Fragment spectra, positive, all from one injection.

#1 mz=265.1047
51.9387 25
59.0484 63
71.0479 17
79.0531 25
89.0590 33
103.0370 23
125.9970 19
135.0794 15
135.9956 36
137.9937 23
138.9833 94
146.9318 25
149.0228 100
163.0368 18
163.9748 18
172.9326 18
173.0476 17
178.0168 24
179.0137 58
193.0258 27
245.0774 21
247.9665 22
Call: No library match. Formula: undetermined. By mass alone: 89.0590 C4H9O2+, 59.0484 C3H7O+. Possible markers: 89.0590 (polyethylene glycol unit).

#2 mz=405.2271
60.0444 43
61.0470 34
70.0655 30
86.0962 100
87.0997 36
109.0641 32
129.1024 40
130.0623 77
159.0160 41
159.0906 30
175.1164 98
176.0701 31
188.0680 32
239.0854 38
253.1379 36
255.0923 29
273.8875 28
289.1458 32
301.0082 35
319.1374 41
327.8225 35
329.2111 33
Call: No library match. Formula: undetermined. By mass alone: 86.0962 C5H12N+, 70.0655 C4H8N+, 60.0444 C2H6NO+. Possible markers: 86.0962 (leucine or isoleucine immonium), 70.0655 (proline immonium).

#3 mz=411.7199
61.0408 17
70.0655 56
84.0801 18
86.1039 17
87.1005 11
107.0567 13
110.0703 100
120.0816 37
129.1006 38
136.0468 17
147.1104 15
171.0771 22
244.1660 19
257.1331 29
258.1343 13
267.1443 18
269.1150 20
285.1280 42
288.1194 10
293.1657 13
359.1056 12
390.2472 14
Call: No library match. Formula: undetermined. By mass alone: 120.0816 C8H10N+, 84.0801 C5H10N+, 70.0655 C4H8N+. Possible markers: 120.0816 (phenylalanine immonium), 84.0801 (lysine or pipecolate immonium), 70.0655 (proline immonium).

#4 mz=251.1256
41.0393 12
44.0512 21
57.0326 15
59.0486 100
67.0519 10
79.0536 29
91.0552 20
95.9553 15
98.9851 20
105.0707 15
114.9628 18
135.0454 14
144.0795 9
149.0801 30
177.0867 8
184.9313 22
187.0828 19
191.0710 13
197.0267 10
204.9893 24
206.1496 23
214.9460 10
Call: Tentative composition C12H20NaO4+.
Peak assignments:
  m/z 149.0801 C6H13O4+ (loss of C6H7Na)
  m/z 105.0707 C8H9+ (loss of C4H11NaO4)
  m/z 91.0552 C7H7+ (loss of C5H13NaO4)
  m/z 79.0536 C6H7+ (loss of C6H13NaO4)
  m/z 59.0486 C3H7O+ (loss of C9H13NaO3)
  m/z 57.0326 C3H5O+ (loss of C9H15NaO3)
  m/z 41.0393 C3H5+

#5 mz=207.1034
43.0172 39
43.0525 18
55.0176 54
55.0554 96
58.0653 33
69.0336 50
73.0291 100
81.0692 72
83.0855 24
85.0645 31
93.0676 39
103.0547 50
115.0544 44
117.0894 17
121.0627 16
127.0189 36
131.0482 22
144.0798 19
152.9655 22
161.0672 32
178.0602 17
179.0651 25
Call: Tentative composition C12H15O3+. The call may need more than this one scan.
Peak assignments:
  m/z 131.0482 C9H7O+ (loss of C3H8O2)
  m/z 115.0544 C9H7+ (loss of C3H8O3)
  m/z 103.0547 C8H7+ (loss of C4H8O3)
  m/z 85.0645 C5H9O+ (loss of C7H6O2)
  m/z 83.0855 C6H11+ (loss of C6H4O3)
  m/z 81.0692 C6H9+ (loss of C6H6O3)
  m/z 73.0291 C3H5O2+ (loss of C9H10O)
  m/z 69.0336 C4H5O+ (loss of C8H10O2)
  m/z 55.0554 C4H7+ (loss of C8H8O3)
  m/z 55.0176 C3H3O+ (loss of C9H12O2)
  m/z 43.0172 C2H3O+ (loss of C10H12O2)

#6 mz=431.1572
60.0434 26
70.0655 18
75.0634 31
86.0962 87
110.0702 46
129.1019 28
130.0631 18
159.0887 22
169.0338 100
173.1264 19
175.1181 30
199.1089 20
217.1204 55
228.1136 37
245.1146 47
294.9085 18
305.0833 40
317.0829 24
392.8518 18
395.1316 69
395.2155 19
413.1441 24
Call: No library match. Formula: undetermined. Losses from the precursor: H2O to 413.1441. By mass alone: 86.0962 C5H12N+, 70.0655 C4H8N+, 60.0434 C2H6NO+. Possible markers: 86.0962 (leucine or isoleucine immonium), 70.0655 (proline immonium).

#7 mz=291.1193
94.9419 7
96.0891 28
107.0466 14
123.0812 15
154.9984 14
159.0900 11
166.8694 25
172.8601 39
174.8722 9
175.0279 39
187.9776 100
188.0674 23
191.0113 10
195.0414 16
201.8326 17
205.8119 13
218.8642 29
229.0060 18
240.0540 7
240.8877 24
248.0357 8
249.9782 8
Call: Tentative composition C11H19N2O7+. The call may need more than this one scan. Much of the strong signal is not assigned to this ion.

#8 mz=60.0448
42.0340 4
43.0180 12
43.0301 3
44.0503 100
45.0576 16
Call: The ion is C2H6NO+.

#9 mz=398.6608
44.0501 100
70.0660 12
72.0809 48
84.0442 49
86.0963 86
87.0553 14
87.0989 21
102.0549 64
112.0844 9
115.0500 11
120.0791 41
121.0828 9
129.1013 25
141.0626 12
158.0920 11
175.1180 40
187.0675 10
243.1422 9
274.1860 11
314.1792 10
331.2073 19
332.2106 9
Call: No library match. Formula: undetermined. By mass alone: 102.0549 C4H8NO2+, 87.0553 C3H7N2O+, 86.0963 C5H12N+, 84.0442 C4H6NO+, 72.0809 C4H10N+, 70.0660 C4H8N+, 44.0501 C2H6N+. Possible markers: 86.0963 (leucine or isoleucine immonium), 84.0442 (glutamate or glutamine fragment).

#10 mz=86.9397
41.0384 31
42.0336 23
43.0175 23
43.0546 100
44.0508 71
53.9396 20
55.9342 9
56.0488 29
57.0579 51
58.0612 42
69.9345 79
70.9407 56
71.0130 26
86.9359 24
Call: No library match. Formula: undetermined.

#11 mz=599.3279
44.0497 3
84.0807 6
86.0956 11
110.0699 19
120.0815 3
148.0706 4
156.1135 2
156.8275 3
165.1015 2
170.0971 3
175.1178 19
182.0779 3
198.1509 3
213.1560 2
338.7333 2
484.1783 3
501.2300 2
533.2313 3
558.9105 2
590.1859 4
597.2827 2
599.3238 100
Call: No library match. Formula: undetermined. By mass alone: 170.0971 C12H12N+, 120.0815 C8H10N+, 86.0956 C5H12N+, 84.0807 C5H10N+, 44.0497 C2H6N+. Possible markers: 86.0956 (leucine or isoleucine immonium), 84.0807 (lysine or pipecolate immonium).

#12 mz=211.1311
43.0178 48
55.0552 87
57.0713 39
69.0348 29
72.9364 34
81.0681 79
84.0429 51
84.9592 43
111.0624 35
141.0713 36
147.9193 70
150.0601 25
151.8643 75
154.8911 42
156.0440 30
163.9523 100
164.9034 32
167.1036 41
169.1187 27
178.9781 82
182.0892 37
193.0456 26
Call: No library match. Formula: undetermined. By mass alone: 55.0552 C4H7+, 43.0178 C2H3O+.

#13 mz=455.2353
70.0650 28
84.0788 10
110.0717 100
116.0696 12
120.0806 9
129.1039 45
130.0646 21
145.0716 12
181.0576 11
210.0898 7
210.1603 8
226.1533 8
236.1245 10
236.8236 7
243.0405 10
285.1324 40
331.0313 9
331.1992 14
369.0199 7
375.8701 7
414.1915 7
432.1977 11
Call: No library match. Formula: undetermined. By mass alone: 130.0646 C9H8N+, 120.0806 C8H10N+, 116.0696 C5H10NO2+, 70.0650 C4H8N+. Possible markers: 130.0646 (indole methylene), 70.0650 (proline immonium).

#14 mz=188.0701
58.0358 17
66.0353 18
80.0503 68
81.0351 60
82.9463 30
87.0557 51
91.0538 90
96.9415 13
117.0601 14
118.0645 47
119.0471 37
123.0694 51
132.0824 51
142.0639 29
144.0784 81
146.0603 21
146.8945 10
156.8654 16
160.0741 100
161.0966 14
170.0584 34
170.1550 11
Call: The ion is C11H10NO2+. A better scan would help confirm this.

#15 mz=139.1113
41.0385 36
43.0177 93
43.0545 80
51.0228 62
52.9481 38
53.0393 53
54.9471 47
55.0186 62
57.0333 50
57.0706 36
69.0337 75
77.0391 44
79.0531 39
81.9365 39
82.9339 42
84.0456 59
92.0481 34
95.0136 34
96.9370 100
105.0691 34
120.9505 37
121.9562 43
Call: Tentative composition C9H15O+.
Peak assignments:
  m/z 105.0691 C8H9+ (loss of CH6O)
  m/z 79.0531 C6H7+ (loss of C3H8O)
  m/z 77.0391 C6H5+ (loss of C3H10O)
  m/z 69.0337 C4H5O+ (loss of C5H10)
  m/z 57.0706 C4H9+ (loss of C5H6O)
  m/z 57.0333 C3H5O+ (loss of C6H10)
  m/z 55.0186 C3H3O+ (loss of C6H12)
  m/z 53.0393 C4H5+ (loss of C5H10O)
  m/z 51.0228 C4H3+ (loss of C5H12O)
  m/z 43.0545 C3H7+ (loss of C6H8O)
  m/z 43.0177 C2H3O+ (loss of C7H12)
  m/z 41.0385 C3H5+ (loss of C6H10O)
Possible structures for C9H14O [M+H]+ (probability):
  Trans,cis-2,6-Nonadienal, CCC=CCCC=CC=O 0.23
  2-pentylfuran, CCCCCc1ccco1 0.06
  other 0.71

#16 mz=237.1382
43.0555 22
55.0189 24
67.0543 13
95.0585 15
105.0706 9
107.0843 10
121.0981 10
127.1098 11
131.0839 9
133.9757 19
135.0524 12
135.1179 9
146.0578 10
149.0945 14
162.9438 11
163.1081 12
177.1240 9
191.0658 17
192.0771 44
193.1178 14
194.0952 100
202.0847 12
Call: Tentative composition C16H17N2+. Much of the strong signal is not assigned to this ion.

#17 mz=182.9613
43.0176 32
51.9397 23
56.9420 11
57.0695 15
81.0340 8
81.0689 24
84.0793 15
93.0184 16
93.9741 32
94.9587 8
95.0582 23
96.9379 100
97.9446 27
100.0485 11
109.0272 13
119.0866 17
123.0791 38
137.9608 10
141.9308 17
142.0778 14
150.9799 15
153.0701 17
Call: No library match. Formula: undetermined.

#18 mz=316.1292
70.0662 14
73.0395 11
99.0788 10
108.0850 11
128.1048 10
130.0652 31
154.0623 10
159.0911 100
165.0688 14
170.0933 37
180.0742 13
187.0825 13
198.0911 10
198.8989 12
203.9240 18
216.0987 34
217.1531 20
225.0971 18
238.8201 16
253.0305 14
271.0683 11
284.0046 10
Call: C16H18N3O4+; most likely C16H17N3O4 as [M+H]+. No structure assigned. Class: Carboxylic acids and derivatives.
Peak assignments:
  m/z 216.0987 C8H14N3O4+ (loss of C8H4)
  m/z 198.0911 C13H12NO+ (loss of C3H6N2O3)
  m/z 165.0688 C13H9+ (loss of C3H9N3O4)
  m/z 159.0911 C10H11N2+ (loss of C6H7NO4)
  m/z 154.0623 C8H10O3+•
  m/z 130.0652 C9H8N+ (loss of C7H10N2O4)
  m/z 73.0395 C2H5N2O+
  m/z 70.0662 C4H8N+
Possible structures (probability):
  Golotimod, NC(CCC(=O)NC(Cc1c[nH]c2ccccc12)C(=O)O)C(=O)O as [M+H-H2O]+ 0.19
  PyroGlu-Trp, O=C1CCC(C(=O)NC(Cc2c[nH]c3ccccc23)C(=O)O)N1 as [M+H]+ 0.05
  Trp Glu from METLIN, NC(Cc1c[nH]c2ccccc12)C(=O)NC(CCC(=O)O)C(=O)O as [M+H-H2O]+ 0.05
  other 0.71

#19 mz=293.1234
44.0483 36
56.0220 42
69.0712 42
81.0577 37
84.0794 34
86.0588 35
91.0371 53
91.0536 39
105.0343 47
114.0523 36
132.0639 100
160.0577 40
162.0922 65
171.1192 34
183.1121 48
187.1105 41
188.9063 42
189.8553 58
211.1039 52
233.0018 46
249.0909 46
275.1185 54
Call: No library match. Formula: undetermined. By mass alone: 91.0536 C7H7+, 86.0588 C4H8NO+, 44.0483 C2H6N+. Possible markers: 91.0536 (benzyl or tropylium).

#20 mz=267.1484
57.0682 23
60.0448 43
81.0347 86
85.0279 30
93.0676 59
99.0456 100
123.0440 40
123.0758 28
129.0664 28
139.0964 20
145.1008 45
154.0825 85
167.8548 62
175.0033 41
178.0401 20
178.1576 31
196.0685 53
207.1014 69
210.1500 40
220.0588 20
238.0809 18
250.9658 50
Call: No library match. Formula: undetermined. By mass alone: 145.1008 C11H13+, 60.0448 C2H6NO+.

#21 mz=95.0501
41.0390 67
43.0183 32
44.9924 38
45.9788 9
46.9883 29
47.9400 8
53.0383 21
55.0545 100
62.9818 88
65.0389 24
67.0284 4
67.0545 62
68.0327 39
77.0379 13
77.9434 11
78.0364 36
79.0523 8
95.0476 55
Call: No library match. Formula: undetermined. Losses from the precursor: CO to 67.0545, CH2O to 65.0389, C2H2O to 53.0383. By mass alone: 67.0545 C5H7+, 65.0389 C5H5+, 55.0545 C4H7+, 53.0383 C4H5+, 43.0183 C2H3O+, 41.0390 C3H5+.

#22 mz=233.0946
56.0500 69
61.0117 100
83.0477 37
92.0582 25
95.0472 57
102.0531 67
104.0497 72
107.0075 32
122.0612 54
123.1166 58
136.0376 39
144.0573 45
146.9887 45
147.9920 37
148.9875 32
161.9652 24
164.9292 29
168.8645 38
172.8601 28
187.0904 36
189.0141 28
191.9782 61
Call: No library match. Formula: undetermined. By mass alone: 123.1166 C9H15+, 56.0500 C3H6N+.

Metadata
Species: Homo sapiens
Instrument: 6545 Q-TOF LC/MS
Project: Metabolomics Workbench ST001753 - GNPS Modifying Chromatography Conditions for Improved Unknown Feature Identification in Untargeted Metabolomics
